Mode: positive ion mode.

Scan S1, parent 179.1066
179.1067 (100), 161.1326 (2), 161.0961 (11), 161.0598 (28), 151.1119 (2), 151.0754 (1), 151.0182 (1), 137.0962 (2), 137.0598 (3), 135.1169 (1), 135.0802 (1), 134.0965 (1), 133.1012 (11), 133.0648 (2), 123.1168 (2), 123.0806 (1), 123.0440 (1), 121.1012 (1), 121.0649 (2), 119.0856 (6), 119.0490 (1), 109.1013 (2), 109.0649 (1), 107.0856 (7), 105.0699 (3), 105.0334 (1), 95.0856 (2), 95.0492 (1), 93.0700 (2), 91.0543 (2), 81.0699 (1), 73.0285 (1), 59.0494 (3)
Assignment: Ion C11H15O2+, likely [M+H]+ of C11H14O2; structure open. Confidence 0.75. Observed at 822 s.
Annotated peaks: m/z 59.0494 C3H7O+; m/z 73.0285 C3H5O2+; m/z 81.0699 C6H9+ (loss of C5H6O2); m/z 91.0543 C7H7+ (loss of C4H8O2); m/z 93.0700 C7H9+ (loss of C4H6O2); m/z 95.0856 C7H11+ (loss of C4H4O2); m/z 105.0334 C7H5O+ (loss of C4H10O); m/z 105.0699 C8H9+ (loss of C3H6O2); m/z 107.0856 C8H11+ (loss of C3H4O2); m/z 109.0649 C7H9O+ (loss of C4H6O); m/z 109.1013 C8H13+ (loss of C3H2O2); m/z 119.0856 C9H11+ (loss of C2H4O2); m/z 121.0649 C8H9O+ (loss of C3H6O); m/z 123.0440 C7H7O2+ (loss of C4H8); m/z 123.0806 C8H11O+ (loss of C3H4O); m/z 123.1168 C9H15+ (loss of C2O2); m/z 133.0648 C9H9O+ (loss of C2H6O); m/z 133.1012 C10H13+ (loss of CH2O2); m/z 135.1169 C10H15+ (loss of CO2); m/z 137.0598 C8H9O2+ (loss of C3H6); m/z 137.0962 C9H13O+ (loss of C2H2O); m/z 151.1119 C10H15O+ (loss of CO); m/z 161.0961 C11H13O+ (loss of H2O); m/z 179.1067 C11H15O2+ (precursor)
Ranked candidates: 19% Loliolide, CC1(C)CC(O)CC2(C)OC(=O)C=C12 as [M+H-H2O]+; 4% 4a,7-dimethyl-6,8a-dihydro-5H-chromen-2-one, CC1=CC2OC(=O)C=CC2(C)CC1 as [M+H]+; 77% none of these

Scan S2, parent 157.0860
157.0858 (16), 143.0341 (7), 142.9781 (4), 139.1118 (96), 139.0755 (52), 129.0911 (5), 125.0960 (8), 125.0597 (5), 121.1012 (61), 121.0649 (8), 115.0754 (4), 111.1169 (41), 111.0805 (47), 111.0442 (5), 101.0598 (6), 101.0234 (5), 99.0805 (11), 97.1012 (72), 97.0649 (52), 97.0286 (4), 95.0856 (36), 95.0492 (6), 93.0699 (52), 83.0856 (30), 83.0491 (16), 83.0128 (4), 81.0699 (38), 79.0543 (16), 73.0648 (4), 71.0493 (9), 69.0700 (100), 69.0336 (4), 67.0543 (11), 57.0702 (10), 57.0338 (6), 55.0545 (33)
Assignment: Ion C8H13O3+, likely [M+H]+ of C8H12O3; structure open. Confidence 0.76. Observed at 808 s.
Annotated peaks: m/z 55.0545 C4H7+; m/z 57.0338 C3H5O+; m/z 57.0702 C4H9+; m/z 67.0543 C5H7+ (loss of C3H6O3); m/z 69.0336 C4H5O+ (loss of C4H8O2); m/z 69.0700 C5H9+ (loss of C3H4O3); m/z 71.0493 C4H7O+ (loss of C4H6O2); m/z 79.0543 C6H7+ (loss of C2H6O3); m/z 81.0699 C6H9+ (loss of C2H4O3); m/z 83.0128 C4H3O2+ (loss of C4H10O); m/z 83.0491 C5H7O+ (loss of C3H6O2); m/z 83.0856 C6H11+ (loss of C2H2O3); m/z 93.0699 C7H9+ (loss of CH2O2 + H2O); m/z 95.0492 C6H7O+ (loss of C2H6O2); m/z 95.0856 C7H11+ (loss of CH2O3); m/z 97.0286 C5H5O2+ (loss of C3H8O); m/z 97.0649 C6H9O+ (loss of C2H4O2); m/z 99.0805 C6H11O+ (loss of C2H2O2); m/z 101.0234 C4H5O3+ (loss of C4H8); m/z 101.0598 C5H9O2+ (loss of C3H4O); m/z 111.0442 C6H7O2+ (loss of C2H6O); m/z 111.0805 C7H11O+ (loss of CH2O2); m/z 115.0754 C6H11O2+ (loss of C2H2O); m/z 121.0649 C8H9O+ (loss of 2 H2O); m/z 125.0597 C7H9O2+ (loss of CH4O); m/z 129.0911 C7H13O2+ (loss of CO); m/z 139.0755 C8H11O2+ (loss of H2O); m/z 157.0858 C8H13O3+ (precursor)

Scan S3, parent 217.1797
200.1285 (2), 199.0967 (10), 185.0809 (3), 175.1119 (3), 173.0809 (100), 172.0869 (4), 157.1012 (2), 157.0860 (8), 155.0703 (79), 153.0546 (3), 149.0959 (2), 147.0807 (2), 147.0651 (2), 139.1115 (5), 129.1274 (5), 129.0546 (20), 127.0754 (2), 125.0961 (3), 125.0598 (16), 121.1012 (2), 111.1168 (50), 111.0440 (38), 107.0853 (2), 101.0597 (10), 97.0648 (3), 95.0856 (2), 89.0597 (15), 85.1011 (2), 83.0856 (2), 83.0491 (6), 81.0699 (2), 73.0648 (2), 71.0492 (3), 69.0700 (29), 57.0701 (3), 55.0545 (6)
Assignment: Ion C12H25O3+, likely [M+H]+ of C12H24O3; structure open. Observed at 817 s.

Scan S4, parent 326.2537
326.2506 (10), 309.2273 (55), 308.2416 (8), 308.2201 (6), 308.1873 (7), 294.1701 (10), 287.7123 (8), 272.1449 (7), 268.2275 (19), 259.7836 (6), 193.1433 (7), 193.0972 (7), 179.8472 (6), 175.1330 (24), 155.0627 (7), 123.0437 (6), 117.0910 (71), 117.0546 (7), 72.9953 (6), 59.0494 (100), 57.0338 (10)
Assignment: Tentatively PPG (5), CC(O)COC(C)COC(C)COC(C)COC(C)CO (C15H32O6, [M+NH4]+). Confidence 0.68. Observed at 804 s.
Annotated peaks: m/z 57.0338 C3H5O+; m/z 59.0494 C3H7O+; m/z 117.0546 C5H9O3+; m/z 117.0910 C6H13O2+; m/z 123.0437 C7H7O2+; m/z 175.1330 C9H19O3+; m/z 193.1433 C9H21O4+; m/z 309.2273 C15H33O6+ (loss of NH3); m/z 326.2506 C15H36NO6+ (precursor)
Ranked candidates for C15H32O6 [M+NH4]+: 68% PPG (5), CC(O)COC(C)COC(C)COC(C)COC(C)CO; 9% OCCCOCCCOCCCOCCCOCCCO; 3% CC(O)COCC(C)OC(C)COCC(C)OC(C)CO; 20% none of these

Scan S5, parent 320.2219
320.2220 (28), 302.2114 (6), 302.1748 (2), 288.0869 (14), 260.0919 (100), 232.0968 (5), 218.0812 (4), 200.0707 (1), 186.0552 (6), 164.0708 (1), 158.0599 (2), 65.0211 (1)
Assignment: Ion formula probably C19H30NO3+. A better scan would help confirm this. Some main peaks are unassigned, so the spectrum may be mixed. Observed at 801 s.

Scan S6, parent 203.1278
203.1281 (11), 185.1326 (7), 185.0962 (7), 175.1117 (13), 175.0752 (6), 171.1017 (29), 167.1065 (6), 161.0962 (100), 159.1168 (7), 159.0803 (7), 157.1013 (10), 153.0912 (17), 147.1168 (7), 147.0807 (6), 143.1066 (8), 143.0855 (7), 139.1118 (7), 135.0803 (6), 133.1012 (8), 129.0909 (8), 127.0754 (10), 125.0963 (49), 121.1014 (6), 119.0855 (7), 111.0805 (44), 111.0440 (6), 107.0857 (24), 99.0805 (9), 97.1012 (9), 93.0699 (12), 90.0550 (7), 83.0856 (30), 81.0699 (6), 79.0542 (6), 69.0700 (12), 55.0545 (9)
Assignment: Ion C10H19O4+, likely [M+H]+ of C10H18O4; structure open. Confidence 0.85. Observed at 804 s.
Annotated peaks: m/z 55.0545 C4H7+; m/z 69.0700 C5H9+; m/z 79.0542 C6H7+; m/z 81.0699 C6H9+; m/z 83.0856 C6H11+; m/z 93.0699 C7H9+; m/z 97.1012 C7H13+; m/z 99.0805 C6H11O+; m/z 107.0857 C8H11+ (loss of C2H8O4); m/z 111.0440 C6H7O2+ (loss of C4H12O2); m/z 111.0805 C7H11O+ (loss of C3H8O3); m/z 119.0855 C9H11+ (loss of CH8O4); m/z 125.0963 C8H13O+ (loss of C2H6O3); m/z 127.0754 C7H11O2+ (loss of C3H8O2); m/z 129.0909 C7H13O2+ (loss of C3H6O2); m/z 135.0803 C9H11O+ (loss of CH8O3); m/z 139.1118 C9H15O+ (loss of CH2O2 + H2O); m/z 143.1066 C8H15O2+ (loss of C2H4O2); m/z 153.0912 C9H13O2+ (loss of CH6O2); m/z 167.1065 C10H15O2+ (loss of 2 H2O); m/z 171.1017 C9H15O3+ (loss of CH4O); m/z 203.1281 C10H19O4+ (precursor)

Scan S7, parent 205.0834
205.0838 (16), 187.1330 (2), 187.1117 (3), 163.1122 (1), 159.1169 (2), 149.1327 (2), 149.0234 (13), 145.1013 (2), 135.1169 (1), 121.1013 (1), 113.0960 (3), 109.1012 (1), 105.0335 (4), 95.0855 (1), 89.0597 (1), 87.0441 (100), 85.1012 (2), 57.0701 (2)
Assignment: Ion C10H14NaO3+, likely [M+Na]+ of C10H14O3; structure open. Another ion of the same compound would help confirm this. Confidence 0.76. Observed at 819 s.
Annotated peaks: m/z 87.0441 C4H7O2+; m/z 205.0838 C10H14NaO3+ (precursor)

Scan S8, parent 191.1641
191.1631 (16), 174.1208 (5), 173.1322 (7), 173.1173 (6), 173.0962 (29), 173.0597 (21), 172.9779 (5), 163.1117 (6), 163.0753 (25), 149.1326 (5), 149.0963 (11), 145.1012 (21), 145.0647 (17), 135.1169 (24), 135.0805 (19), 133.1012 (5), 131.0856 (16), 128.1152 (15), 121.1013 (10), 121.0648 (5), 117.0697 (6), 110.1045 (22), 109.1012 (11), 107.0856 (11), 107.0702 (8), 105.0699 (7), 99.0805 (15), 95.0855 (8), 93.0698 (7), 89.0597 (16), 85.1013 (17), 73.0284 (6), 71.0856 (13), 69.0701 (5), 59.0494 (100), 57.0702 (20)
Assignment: Ion C10H23O3+, likely [M+H]+ of C10H22O3; structure open. Observed at 814 s.

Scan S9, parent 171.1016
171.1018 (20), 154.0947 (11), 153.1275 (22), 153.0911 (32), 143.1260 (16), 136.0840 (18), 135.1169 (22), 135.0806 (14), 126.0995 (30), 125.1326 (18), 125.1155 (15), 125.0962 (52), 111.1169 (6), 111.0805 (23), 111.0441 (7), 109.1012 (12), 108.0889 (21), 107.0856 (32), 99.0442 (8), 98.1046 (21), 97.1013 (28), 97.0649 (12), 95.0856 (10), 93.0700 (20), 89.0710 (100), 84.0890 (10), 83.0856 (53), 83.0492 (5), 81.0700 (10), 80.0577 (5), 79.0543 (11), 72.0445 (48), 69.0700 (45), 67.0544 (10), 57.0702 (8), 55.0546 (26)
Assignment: Ion formula C9H15O3+; adduct and structure open. A better scan would help confirm this. Confidence 0.95. Observed at 809 s.
Annotated peaks: m/z 55.0546 C4H7+; m/z 57.0702 C4H9+; m/z 67.0544 C5H7+; m/z 69.0700 C5H9+; m/z 79.0543 C6H7+ (loss of C3H8O3); m/z 81.0700 C6H9+ (loss of C3H6O3); m/z 83.0492 C5H7O+ (loss of C4H8O2); m/z 83.0856 C6H11+ (loss of C3H4O3); m/z 93.0700 C7H9+ (loss of C2H6O3); m/z 95.0856 C7H11+ (loss of C2H4O3); m/z 97.0649 C6H9O+ (loss of C3H6O2); m/z 97.1013 C7H13+ (loss of C2H2O3); m/z 99.0442 C5H7O2+ (loss of C4H8O); m/z 107.0856 C8H11+ (loss of CH2O2 + H2O); m/z 109.1012 C8H13+ (loss of CH2O3); m/z 111.0441 C6H7O2+ (loss of C3H8O); m/z 111.0805 C7H11O+ (loss of C2H4O2); m/z 125.0962 C8H13O+ (loss of CH2O2); m/z 135.0806 C9H11O+ (loss of 2 H2O); m/z 153.0911 C9H13O2+ (loss of H2O); m/z 171.1018 C9H15O3+ (precursor)

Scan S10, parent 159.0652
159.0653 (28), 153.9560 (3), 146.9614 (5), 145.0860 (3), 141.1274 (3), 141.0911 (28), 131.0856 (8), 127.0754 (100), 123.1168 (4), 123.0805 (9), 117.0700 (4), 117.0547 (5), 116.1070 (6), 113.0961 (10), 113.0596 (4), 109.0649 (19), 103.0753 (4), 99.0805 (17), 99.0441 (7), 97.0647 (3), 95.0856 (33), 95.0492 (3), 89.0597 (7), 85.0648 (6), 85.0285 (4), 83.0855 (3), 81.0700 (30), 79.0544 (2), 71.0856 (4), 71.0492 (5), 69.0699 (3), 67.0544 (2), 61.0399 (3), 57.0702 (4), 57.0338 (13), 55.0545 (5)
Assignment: Ion C7H11O4+, likely [M+H]+ of C7H10O4; structure open. Observed at 807 s.

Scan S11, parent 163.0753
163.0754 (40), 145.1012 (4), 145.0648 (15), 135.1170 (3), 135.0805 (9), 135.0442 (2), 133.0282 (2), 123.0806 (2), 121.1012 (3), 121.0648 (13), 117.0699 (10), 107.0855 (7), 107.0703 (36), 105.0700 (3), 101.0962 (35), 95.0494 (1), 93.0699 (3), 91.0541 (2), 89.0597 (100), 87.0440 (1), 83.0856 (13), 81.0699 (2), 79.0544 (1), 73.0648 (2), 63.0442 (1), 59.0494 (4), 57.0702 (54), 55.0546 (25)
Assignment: Ion formula C10H11O2+; adduct and structure open. Observed at 815 s.

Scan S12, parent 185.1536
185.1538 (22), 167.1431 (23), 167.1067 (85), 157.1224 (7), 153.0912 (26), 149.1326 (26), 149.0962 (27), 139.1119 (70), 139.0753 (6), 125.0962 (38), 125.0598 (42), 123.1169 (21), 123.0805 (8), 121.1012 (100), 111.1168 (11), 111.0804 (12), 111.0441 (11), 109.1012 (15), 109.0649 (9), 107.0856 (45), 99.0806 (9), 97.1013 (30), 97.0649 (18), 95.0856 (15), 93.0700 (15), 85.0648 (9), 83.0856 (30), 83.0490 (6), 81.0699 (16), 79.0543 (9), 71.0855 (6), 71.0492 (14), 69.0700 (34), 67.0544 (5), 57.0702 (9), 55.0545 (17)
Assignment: Tentatively delta-Undecalactone, CCCCCCC1CCCC(=O)O1 or a related isomer (C11H20O2, [M+H]+). Confidence 0.61. Observed at 813 s.
Annotated peaks: m/z 55.0545 C4H7+; m/z 57.0702 C4H9+; m/z 67.0544 C5H7+; m/z 69.0700 C5H9+; m/z 71.0492 C4H7O+; m/z 71.0855 C5H11+; m/z 79.0543 C6H7+; m/z 81.0699 C6H9+; m/z 83.0490 C5H7O+; m/z 83.0856 C6H11+; m/z 85.0648 C5H9O+; m/z 93.0700 C7H9+ (loss of C4H12O2); m/z 95.0856 C7H11+ (loss of C4H10O2); m/z 97.0649 C6H9O+ (loss of C5H12O); m/z 97.1013 C7H13+ (loss of C4H8O2); m/z 99.0806 C6H11O+ (loss of C5H10O); m/z 107.0856 C8H11+ (loss of C3H10O2); m/z 109.1012 C8H13+ (loss of C3H8O2); m/z 111.0804 C7H11O+ (loss of C4H10O); m/z 111.1168 C8H15+ (loss of C3H6O2); m/z 123.0805 C8H11O+ (loss of C3H10O); m/z 123.1169 C9H15+ (loss of C2H6O2); m/z 125.0962 C8H13O+ (loss of C3H8O); m/z 139.1119 C9H15O+ (loss of C2H6O); m/z 149.1326 C11H17+ (loss of 2 H2O); m/z 157.1224 C9H17O2+ (loss of C2H4); m/z 167.1431 C11H19O+ (loss of H2O); m/z 185.1538 C11H21O2+ (precursor)
Ranked candidates for C11H20O2 [M+H]+: 21% delta-Undecalactone, CCCCCCC1CCCC(=O)O1; 4% CCCCCCC1(C)CCC(=O)O1; 75% none of these

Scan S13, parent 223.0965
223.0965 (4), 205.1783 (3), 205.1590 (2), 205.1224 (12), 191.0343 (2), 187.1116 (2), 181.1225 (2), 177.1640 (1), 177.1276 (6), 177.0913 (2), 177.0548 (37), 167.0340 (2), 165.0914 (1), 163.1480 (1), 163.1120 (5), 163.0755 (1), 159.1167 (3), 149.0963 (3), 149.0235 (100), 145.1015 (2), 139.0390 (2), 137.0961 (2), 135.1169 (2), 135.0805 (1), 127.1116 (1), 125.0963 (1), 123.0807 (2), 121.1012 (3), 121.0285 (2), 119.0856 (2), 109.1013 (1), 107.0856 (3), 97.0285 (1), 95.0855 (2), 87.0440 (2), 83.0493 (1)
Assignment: Tentatively Diethyl phthalate, CCOC(=O)c1ccccc1C(=O)OCC or a related isomer (C12H14O4, [M+H]+). Confidence 0.59. Observed at 807 s.
Annotated peaks: m/z 149.0235 C8H5O3+ (loss of C4H10O); m/z 177.0548 C10H9O3+ (loss of C2H6O); m/z 223.0965 C12H15O4+ (precursor)
Ranked candidates for C12H14O4 [M+H]+: 23% Diethyl phthalate, CCOC(=O)c1ccccc1C(=O)OCC; 77% none of these

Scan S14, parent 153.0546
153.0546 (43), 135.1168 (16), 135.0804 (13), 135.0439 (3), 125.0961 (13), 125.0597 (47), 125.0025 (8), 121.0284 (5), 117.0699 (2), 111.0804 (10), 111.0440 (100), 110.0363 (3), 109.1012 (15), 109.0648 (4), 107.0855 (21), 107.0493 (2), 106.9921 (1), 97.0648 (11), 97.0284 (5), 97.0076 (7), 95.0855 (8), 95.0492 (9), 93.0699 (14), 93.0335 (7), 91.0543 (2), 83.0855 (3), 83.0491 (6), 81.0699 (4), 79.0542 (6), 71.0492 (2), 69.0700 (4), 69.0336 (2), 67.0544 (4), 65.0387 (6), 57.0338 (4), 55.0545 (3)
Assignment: Ion C8H9O3+, likely [M+H]+ of C8H8O3; structure open. Confidence 0.75. Observed at 819 s.
Annotated peaks: m/z 57.0338 C3H5O+ (loss of C5H4O2); m/z 65.0387 C5H5+ (loss of C3H4O3); m/z 69.0700 C5H9+ (loss of C3O3); m/z 79.0542 C6H7+ (loss of C2H2O3); m/z 81.0699 C6H9+ (loss of C2O3); m/z 83.0491 C5H7O+ (loss of C3H2O2); m/z 93.0335 C6H5O+ (loss of C2H4O2); m/z 95.0492 C6H7O+ (loss of C2H2O2); m/z 97.0284 C5H5O2+ (loss of C3H4O); m/z 97.0648 C6H9O+ (loss of C2O2); m/z 111.0440 C6H7O2+ (loss of C2H2O); m/z 121.0284 C7H5O2+ (loss of CH4O); m/z 125.0597 C7H9O2+ (loss of CO); m/z 153.0546 C8H9O3+ (precursor)

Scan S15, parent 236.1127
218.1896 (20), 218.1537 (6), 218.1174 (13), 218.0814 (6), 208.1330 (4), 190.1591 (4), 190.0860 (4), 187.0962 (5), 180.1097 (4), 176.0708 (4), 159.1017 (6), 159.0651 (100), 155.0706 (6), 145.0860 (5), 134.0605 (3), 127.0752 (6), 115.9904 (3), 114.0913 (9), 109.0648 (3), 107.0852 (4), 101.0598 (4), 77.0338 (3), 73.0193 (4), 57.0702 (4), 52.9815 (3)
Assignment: Ion formula probably C9H18NO6+. Confidence 0.69. Observed at 818 s.
Annotated peaks: m/z 57.0702 C4H9+; m/z 101.0598 C5H9O2+; m/z 107.0852 C8H11+; m/z 114.0913 C6H12NO+; m/z 127.0752 C7H11O2+; m/z 145.0860 C7H13O3+ (loss of C2H5NO3); m/z 155.0706 C8H11O3+ (loss of CH7NO3); m/z 159.0651 C7H11O4+ (loss of C2H7NO2); m/z 159.1017 C8H15O3+ (loss of CH3NO3)
Ranked candidates for C9H14O6 [M+NH4]+: 25% triacetin, CC(=O)OCC(COC(C)=O)OC(C)=O; 75% none of these

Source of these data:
Listed for the study as a whole: Synechococcus, environmental samples
MS platform: Q Exactive HF
Preparation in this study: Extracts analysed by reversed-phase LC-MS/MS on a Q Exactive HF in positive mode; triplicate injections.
Material: algae extract
Method: positive mode LC-MS/MS, Q Exactive HF
Study: DOM Interlab-LCMS 2021 - Lab24
MassIVE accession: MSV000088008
